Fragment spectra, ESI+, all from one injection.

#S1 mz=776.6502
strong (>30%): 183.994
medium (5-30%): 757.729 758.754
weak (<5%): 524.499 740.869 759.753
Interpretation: Best ion formula, uncertain: C44H91NO7P+. A better scan would help confirm this. RT 23.6 min.

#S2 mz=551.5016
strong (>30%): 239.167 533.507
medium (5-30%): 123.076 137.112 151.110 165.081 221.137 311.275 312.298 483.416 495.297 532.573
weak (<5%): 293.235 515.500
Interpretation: Best ion formula, uncertain: C35H67O4+. RT 23.5 min.

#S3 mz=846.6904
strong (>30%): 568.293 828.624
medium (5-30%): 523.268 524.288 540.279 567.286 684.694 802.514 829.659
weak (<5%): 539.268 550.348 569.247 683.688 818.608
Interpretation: Best ion formula, uncertain: C48H97NO8P+. A better scan would help confirm this. Much of the strong signal is not assigned to this ion. RT 23.7 min.

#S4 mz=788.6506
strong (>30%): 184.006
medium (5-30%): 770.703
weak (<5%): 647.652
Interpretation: Best ion formula, uncertain: C45H91NO7P+. A better scan would help confirm this. RT 23.5 min.

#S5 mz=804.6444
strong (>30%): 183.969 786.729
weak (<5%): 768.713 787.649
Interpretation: Best ion formula, uncertain: C45H91NO8P+. Much of the strong signal is not assigned to this ion. RT 23.8 min.

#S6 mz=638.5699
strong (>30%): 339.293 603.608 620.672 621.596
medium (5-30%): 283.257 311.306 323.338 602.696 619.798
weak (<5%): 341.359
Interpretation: Best ion formula, uncertain: C39H76NO5+. Much of the strong signal is not assigned to this ion. RT 23.7 min.

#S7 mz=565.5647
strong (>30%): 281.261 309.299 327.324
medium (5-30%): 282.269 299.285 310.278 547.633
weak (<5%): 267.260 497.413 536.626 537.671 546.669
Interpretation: Ion formula C36H73N2O2+; adduct and structure open. A better scan would help confirm this. RT 23.3 min.

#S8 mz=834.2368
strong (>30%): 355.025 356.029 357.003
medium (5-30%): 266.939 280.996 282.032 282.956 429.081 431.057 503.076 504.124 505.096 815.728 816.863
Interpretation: Likely siloxane background ion. A better scan would help confirm this. RT 23.8 min.

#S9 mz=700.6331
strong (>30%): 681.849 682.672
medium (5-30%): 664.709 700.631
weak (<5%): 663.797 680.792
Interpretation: Ion formula C42H84NO6+; adduct and structure open. The selected precursor is its M+2 isotope peak. RT 23.6 min.

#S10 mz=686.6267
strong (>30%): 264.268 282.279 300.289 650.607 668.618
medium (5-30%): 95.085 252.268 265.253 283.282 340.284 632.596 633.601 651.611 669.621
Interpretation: Tentatively the lipid Cer 41:0;O5 (C41H83NO6, [M+H]+). RT 23.5 min.
Peak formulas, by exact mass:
95.085 = C7H11+
252.268 = C17H34N+
264.268 = C18H34N+
265.253 = C18H33O+
282.279 = C18H36NO+
300.289 = C18H38NO2+
340.284 = C20H38NO3+
632.596 = C41H78NO3+ (loss of 3 H2O)
650.607 = C41H80NO4+ (loss of 2 H2O)
668.618 = C41H82NO5+ (loss of H2O)

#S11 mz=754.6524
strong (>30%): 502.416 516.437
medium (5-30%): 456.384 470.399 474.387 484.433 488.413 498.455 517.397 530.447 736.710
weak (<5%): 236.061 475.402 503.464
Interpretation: Best ion formula, uncertain: C45H88NO7+. RT 23.3 min.

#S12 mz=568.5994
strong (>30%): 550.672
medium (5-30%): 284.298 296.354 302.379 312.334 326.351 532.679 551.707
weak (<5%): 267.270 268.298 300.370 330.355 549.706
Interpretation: Likely inorganic or metal-containing ion. A better scan would help confirm this. RT 23.5 min.

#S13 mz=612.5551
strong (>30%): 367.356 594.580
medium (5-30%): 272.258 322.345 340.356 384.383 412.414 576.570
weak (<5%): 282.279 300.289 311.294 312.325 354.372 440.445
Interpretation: Likely inorganic or metal-containing ion. A better scan would help confirm this. RT 23.6 min.

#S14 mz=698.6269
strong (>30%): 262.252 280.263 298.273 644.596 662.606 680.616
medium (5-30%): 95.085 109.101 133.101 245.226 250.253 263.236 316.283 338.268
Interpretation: Likely formula C42H83NO6 ([M+H]+, ion C42H84NO6+). RT 23.7 min.
Peak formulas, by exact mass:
95.085 = C7H11+
109.101 = C8H13+
133.101 = C10H13+
245.226 = C18H29+
250.253 = C17H32N+
262.252 = C18H32N+
263.236 = C18H31O+
280.263 = C18H34NO+
298.273 = C18H36NO2+
316.283 = C18H38NO3+
338.268 = C20H36NO3+
644.596 = C42H78NO3+ (loss of 3 H2O)
662.606 = C42H80NO4+ (loss of 2 H2O)
680.616 = C42H82NO5+ (loss of H2O)

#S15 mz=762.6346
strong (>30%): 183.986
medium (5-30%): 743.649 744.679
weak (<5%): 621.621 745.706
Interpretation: Best ion formula, uncertain: C43H89NO7P+. Much of the strong signal is not assigned to this ion. RT 23.4 min.

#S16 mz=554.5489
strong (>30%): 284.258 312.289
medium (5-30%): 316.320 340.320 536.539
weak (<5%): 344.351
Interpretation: Tentatively the lipid Cer 35:0;O2 (C35H71NO3, [M+H]+). RT 23.3 min.
Peak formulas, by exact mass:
284.258 = C17H34NO2+
312.289 = C19H38NO2+
316.320 = C19H42NO2+
340.320 = C21H42NO2+
536.539 = C35H70NO2+ (loss of H2O)

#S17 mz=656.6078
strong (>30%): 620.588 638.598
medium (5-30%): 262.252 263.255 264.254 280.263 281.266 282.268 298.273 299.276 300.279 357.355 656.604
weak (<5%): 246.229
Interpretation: Best ion formula, uncertain: C40H80NO5+. The selected precursor is its M+2 isotope peak. RT 23.5 min.

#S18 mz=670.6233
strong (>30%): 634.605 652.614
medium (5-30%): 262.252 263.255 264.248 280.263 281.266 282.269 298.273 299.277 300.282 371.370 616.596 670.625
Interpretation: Ion formula C41H82NO5+; adduct and structure open. The selected precursor is its M+2 isotope peak. RT 23.9 min.

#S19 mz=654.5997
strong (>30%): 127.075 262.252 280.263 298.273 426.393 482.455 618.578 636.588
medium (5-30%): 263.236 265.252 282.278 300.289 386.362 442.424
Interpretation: Likely formula C40H79NO5 ([M+H]+, ion C40H80NO5+). RT 23.8 min.
Peak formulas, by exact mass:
127.075 = C7H11O2+
262.252 = C18H32N+
263.236 = C18H31O+
265.252 = C18H33O+
280.263 = C18H34NO+
282.278 = C18H36NO+
298.273 = C18H36NO2+
300.289 = C18H38NO2+
386.362 = C23H48NO3+
426.393 = C26H52NO3+
442.424 = C27H56NO3+
482.455 = C30H60NO3+ (loss of C10H20O2)
618.578 = C40H76NO3+ (loss of 2 H2O)
636.588 = C40H78NO4+ (loss of H2O)

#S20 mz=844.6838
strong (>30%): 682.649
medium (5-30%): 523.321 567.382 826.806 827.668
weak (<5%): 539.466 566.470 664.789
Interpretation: Probably HexCer 42:1;O4, C48H93NO10, as [M+H]+. A better scan would help confirm this. RT 23.7 min.
Peak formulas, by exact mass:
682.649 = C46H84NO2+ (loss of C2H10O8)

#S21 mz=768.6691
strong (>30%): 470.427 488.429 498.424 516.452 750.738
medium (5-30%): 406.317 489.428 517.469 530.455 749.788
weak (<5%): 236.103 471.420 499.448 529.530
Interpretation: Ion formula C46H90NO7+; adduct and structure open. A better scan would help confirm this. RT 23.5 min.

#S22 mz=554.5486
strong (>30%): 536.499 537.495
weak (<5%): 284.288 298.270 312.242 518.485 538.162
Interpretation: Best ion formula, uncertain: C35H72NO3+. A better scan would help confirm this. Much of the strong signal is not assigned to this ion. RT 23.7 min.

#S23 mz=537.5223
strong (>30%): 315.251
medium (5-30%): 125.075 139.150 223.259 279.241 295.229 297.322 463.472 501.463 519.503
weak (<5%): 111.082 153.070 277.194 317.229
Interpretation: Best ion formula, uncertain: C35H69O3+. A better scan would help confirm this. Much of the strong signal is not assigned to this ion. RT 23.7 min.

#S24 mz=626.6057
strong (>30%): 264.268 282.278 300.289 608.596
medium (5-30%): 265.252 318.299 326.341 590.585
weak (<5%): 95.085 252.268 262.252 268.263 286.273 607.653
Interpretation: Tentatively the lipid Cer 39:0;O3 (C39H79NO4, [M+H]+). RT 23.7 min.
Peak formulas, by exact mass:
264.268 = C18H34N+
265.252 = C18H33O+
268.263 = C17H34NO+
282.278 = C18H36NO+
286.273 = C17H36NO2+
300.289 = C18H38NO2+
318.299 = C18H40NO3+
326.341 = C21H44NO+
590.585 = C39H76NO2+ (loss of 2 H2O)
608.596 = C39H78NO3+ (loss of H2O)

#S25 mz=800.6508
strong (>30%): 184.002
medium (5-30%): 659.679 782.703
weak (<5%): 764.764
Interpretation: Best ion formula, uncertain: C46H91NO7P+. A better scan would help confirm this. RT 23.7 min.

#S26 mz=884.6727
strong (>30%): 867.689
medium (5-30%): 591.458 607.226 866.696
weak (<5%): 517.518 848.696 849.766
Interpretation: Ion formula C57H90NO6+; adduct and structure open. A better scan would help confirm this. Much of the strong signal is not assigned to this ion. RT 23.5 min.

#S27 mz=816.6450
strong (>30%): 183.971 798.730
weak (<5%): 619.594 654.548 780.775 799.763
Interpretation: Best ion formula, uncertain: C46H91NO8P+. Much of the strong signal is not assigned to this ion. RT 23.6 min.

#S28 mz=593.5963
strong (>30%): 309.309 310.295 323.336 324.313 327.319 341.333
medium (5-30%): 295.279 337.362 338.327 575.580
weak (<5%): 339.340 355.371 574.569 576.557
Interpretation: Ion formula C38H77N2O2+; adduct and structure open. A better scan would help confirm this. Much of the strong signal is not assigned to this ion. RT 23.7 min.

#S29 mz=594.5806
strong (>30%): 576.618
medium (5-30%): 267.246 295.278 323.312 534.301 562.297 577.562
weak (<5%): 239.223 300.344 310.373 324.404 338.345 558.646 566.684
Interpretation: Best ion formula, uncertain: C38H76NO3+. A better scan would help confirm this. RT 23.9 min.

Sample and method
Source given for the study: soil microbial community
Instrument: LTQ Orbitrap Velos Pro
Run details: method: LC-MS/MS positive mode, reversed-phase lipidomics; time: 90 min after wet-up; treatment: rewetting with water to 19% gravimetric water; material: arid grassland soil
Data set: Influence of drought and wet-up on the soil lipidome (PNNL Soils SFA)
Keywords: soil lipidomics, drought, wet-up
MassIVE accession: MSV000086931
